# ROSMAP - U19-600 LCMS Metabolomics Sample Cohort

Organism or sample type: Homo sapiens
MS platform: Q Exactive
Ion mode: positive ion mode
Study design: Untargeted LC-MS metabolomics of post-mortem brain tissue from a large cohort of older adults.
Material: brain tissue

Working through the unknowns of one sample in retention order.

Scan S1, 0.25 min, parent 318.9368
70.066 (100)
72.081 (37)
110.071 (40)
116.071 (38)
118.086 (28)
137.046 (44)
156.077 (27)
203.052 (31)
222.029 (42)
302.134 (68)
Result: Low-mass fragments fit 118.086 C5H12NO2+, 116.071 C5H10NO2+, 110.071 C5H8N3+, 72.081 C4H10N+, 70.066 C4H8N+. Formula: undetermined. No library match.

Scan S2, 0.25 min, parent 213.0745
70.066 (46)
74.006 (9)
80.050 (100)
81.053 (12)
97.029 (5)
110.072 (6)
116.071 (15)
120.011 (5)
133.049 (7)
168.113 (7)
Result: [M+K]+ of C6H14N4O2; best candidate, uncertain: Arginine, NC(N)=NCCCC(N)C(=O)O. This scan alone may not settle the call. Estimated probability 0.53.
Ranked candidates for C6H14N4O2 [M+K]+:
- Arginine, NC(N)=NCCCC(N)C(=O)O: 53%
- something else: 47%
Peak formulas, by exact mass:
- m/z 70.066 C4H8N+
- m/z 80.050 C5H6N+
- m/z 110.072 C5H8N3+
- m/z 116.071 C5H10NO2+ loss of CH4KN3

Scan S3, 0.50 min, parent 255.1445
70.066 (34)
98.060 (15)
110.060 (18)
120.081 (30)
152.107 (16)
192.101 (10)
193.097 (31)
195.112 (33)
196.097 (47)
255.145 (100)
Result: Likely formula C11H18N4O3 ([M+H]+, ion C11H19N4O3+). Class: Carboxylic acids and derivatives. Estimated probability 0.75.
Peak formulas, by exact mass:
- m/z 70.066 C4H8N+
- m/z 98.060 C5H8NO+
- m/z 110.060 C6H8NO+
- m/z 120.081 C8H10N+
- m/z 152.107 C9H14NO+
- m/z 193.097 C10H13N2O2+ loss of CH6N2O
- m/z 195.112 C10H15N2O2+ loss of CH4N2O
- m/z 196.097 C10H14NO3+ loss of CH5N3
- m/z 255.145 precursor

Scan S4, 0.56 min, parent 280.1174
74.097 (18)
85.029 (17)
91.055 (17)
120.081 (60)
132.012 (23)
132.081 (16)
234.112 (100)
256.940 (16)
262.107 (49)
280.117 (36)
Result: Best ion formula, uncertain: C14H18NO5+. Estimated probability 0.59.
Peak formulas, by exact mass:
- m/z 74.097 C4H12N+
- m/z 85.029 C4H5O2+
- m/z 91.055 C7H7+
- m/z 120.081 C8H10N+
- m/z 132.081 C9H10N+
- m/z 234.112 C13H16NO3+ loss of CH2O2
- m/z 280.117 precursor

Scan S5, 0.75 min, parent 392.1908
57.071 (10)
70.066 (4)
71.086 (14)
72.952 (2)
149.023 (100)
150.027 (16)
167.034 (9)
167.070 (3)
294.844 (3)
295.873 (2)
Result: Best ion formula, uncertain: C17H30NO9+. Estimated probability 0.60.
Peak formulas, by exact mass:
- m/z 57.071 C4H9+
- m/z 71.086 C5H11+
- m/z 149.023 C8H5O3+
- m/z 167.034 C8H7O4+

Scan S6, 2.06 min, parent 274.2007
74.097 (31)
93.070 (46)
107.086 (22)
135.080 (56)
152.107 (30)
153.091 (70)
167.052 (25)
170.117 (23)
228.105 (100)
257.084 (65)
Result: Best ion formula, uncertain: C14H28NO4+. This scan alone may not settle the call.

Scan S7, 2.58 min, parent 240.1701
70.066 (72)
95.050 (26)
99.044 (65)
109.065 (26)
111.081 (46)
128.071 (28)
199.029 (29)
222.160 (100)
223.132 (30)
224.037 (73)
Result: Best ion formula, uncertain: C12H22N3O2+. Estimated probability 0.53.
Peak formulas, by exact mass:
- m/z 70.066 C4H8N+
- m/z 95.050 C6H7O+
- m/z 99.044 C5H7O2+
- m/z 109.065 C7H9O+
- m/z 111.081 C7H11O+
- m/z 128.071 C6H10NO2+
- m/z 222.160 C12H20N3O+ loss of H2O

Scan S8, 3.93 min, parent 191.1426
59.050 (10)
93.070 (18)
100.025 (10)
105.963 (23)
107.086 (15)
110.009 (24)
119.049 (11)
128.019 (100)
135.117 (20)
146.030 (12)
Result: Ion formula C13H19O+; adduct and structure open. May be an in-source fragment. Much of the strong signal is not assigned to this ion.

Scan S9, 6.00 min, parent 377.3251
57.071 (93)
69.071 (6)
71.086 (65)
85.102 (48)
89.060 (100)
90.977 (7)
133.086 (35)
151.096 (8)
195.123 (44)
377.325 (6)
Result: [M+H]+ of C21H44O5; a weak lead is 2-[2-[2-(2-tridecoxyethoxy)ethoxy]ethoxy]ethanol, CCCCCCCCCCCCCOCCOCCOCCOCCO or something close to it. Class: Organooxygen compounds. Estimated probability 0.57.
Ranked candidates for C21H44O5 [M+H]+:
- 2-[2-[2-(2-tridecoxyethoxy)ethoxy]ethoxy]ethanol, CCCCCCCCCCCCCOCCOCCOCCOCCO: 57%
- something else: 43%
Peak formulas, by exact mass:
- m/z 57.071 C4H9+
- m/z 69.071 C5H9+
- m/z 71.086 C5H11+
- m/z 85.102 C6H13+
- m/z 151.096 C6H15O4+
- m/z 195.123 C8H19O5+
- m/z 377.325 precursor
